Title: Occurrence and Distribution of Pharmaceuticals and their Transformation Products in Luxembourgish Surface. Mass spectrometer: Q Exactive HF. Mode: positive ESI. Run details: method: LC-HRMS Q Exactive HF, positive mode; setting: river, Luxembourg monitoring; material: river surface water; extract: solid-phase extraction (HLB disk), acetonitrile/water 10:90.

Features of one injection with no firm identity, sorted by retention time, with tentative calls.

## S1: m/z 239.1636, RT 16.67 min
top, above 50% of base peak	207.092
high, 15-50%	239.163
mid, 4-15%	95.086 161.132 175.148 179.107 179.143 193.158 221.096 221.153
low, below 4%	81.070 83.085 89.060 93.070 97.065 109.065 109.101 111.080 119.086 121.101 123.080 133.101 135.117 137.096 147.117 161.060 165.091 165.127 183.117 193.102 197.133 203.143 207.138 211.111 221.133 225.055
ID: The ion is C14H23O3+. Much of the strong signal is not assigned to this ion.

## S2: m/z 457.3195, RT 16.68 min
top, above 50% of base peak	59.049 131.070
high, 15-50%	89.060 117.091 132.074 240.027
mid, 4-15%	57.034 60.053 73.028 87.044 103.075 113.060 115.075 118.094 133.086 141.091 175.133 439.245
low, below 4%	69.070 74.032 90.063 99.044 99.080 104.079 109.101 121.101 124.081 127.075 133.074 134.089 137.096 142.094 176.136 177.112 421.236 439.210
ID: C21H46NO9+; most likely C21H42O9 as [M+NH4]+. No structure assigned. The selected precursor is its M+1 isotope peak.

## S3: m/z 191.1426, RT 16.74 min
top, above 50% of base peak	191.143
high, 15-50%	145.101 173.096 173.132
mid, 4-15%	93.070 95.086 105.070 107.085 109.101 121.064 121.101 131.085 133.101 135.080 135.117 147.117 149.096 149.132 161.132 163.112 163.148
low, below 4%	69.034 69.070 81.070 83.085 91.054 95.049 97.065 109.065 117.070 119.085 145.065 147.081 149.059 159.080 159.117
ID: The ion is C13H19O+.
Assigned peaks: 69.034 C4H5O+ loss of C9H14; 69.070 C5H9+ loss of C8H10O; 81.070 C6H9+ loss of C7H10O; 83.085 C6H11+ loss of C7H8O; 93.070 C7H9+ loss of C6H10O; 95.049 C6H7O+ loss of C7H12; 95.086 C7H11+ loss of C6H8O; 97.065 C6H9O+ loss of C7H10; 105.070 C8H9+ loss of C5H10O; 107.085 C8H11+ loss of C5H8O; 109.065 C7H9O+ loss of C6H10; 109.101 C8H13+ loss of C5H6O; 117.070 C9H9+ loss of C4H10O; 119.085 C9H11+ loss of C4H8O; 121.064 C8H9O+ loss of C5H10; 121.101 C9H13+ loss of C4H6O; 131.085 C10H11+ loss of C3H8O; 133.101 C10H13+ loss of C3H6O; 135.080 C9H11O+ loss of C4H8; 135.117 C10H15+ loss of C3H4O; 145.101 C11H13+ loss of C2H6O; 147.081 C10H11O+ loss of C3H8; 147.117 C11H15+ loss of C2H4O; 149.096 C10H13O+ loss of C3H6; 149.132 C11H17+ loss of C2H2O; 159.117 C12H15+ loss of CH4O; 161.132 C12H17+ loss of CH2O; 163.112 C11H15O+ loss of C2H4; 163.148 C12H19+ loss of CO; 173.132 C13H17+ loss of H2O; 191.143 C13H19O+ (precursor)
